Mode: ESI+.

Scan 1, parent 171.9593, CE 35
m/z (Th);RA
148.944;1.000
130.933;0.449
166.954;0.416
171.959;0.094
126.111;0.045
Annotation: Reads as inorganic or metal-containing ion. (p = 0.80). Retention 19.7 min.

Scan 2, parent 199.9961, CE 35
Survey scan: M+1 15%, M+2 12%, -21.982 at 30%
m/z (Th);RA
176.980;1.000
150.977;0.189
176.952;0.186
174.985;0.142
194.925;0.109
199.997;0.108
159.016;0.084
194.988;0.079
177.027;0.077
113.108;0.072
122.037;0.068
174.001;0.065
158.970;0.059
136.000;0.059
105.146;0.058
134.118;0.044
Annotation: Reads as inorganic or metal-containing ion. (p = 0.80). Retention 19.6 min.

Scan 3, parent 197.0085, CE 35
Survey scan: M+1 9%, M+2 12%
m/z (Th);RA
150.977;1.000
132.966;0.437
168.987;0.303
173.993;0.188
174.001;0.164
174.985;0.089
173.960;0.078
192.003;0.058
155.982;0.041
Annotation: Reads as inorganic or metal-containing ion. (p = 0.80). Retention 19.6 min.

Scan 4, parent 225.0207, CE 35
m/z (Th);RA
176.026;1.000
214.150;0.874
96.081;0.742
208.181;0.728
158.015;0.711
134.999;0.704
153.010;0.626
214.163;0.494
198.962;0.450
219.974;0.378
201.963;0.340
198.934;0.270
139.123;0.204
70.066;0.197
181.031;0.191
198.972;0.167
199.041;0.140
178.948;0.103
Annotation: Unknown. The spectrum may be mixed. Retention 19.6 min.

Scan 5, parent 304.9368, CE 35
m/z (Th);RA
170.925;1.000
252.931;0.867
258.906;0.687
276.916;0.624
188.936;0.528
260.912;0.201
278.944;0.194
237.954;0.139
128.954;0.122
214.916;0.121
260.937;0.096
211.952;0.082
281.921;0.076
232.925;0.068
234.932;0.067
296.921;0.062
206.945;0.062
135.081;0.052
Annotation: Reads as inorganic or metal-containing ion. (p = 0.80). Retention 19.7 min.

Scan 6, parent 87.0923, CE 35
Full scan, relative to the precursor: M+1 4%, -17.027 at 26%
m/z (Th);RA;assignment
70.066;1.000;C4H8N+ (NH3 lost)
87.092;0.210;precursor
Annotation: Likely formula C4H10N2 ([M+H]+, ion C4H11N2+). (p = 0.85). Retention 19.7 min.
Candidates for C4H10N2 [M+H]+, with the chance of each: 11% 2-methylprop-1-ene-1,1-diamine, CC(C)=C(N)N; 4% 1-imino-2-methylpropan-2-amine, CC(C)(N)C=N; 4% but-3-ene-1,1-diamine, C=CCC(N)N; 4% 2-(methylideneamino)propan-2-amine, C=NC(C)(C)N; 3% pyrrolidin-3-amine, NC1CCNC1; 74% something else

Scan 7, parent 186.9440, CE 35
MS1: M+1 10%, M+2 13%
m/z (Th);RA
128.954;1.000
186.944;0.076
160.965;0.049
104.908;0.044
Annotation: Reads as inorganic or metal-containing ion. (p = 0.80). Retention 19.7 min.

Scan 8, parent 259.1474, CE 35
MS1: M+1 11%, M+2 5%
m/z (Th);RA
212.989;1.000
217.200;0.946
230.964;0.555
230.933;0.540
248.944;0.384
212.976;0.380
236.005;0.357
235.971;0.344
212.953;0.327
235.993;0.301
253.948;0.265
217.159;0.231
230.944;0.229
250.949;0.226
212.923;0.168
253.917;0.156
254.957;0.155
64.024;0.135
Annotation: Reads as inorganic or metal-containing ion. This scan alone may not settle the call. (p = 0.78). Retention 19.7 min.

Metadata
MS platform: Q Exactive
Preparation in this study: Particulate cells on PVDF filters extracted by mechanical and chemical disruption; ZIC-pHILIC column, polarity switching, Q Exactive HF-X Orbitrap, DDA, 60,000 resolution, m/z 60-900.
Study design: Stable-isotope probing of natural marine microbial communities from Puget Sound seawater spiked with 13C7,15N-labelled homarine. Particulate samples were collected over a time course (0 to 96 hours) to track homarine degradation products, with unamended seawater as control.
Sample: latitude and longitude as deposited: 48.15 N, 123.01 W; time: 6 hours; setting: Puget Sound seawater, 8 m depth, summer; treatment: 13C7,15N-labelled homarine; dose: 90 nM; material: marine particulate matter on filter; method: HILIC positive mode DDA
Dataset: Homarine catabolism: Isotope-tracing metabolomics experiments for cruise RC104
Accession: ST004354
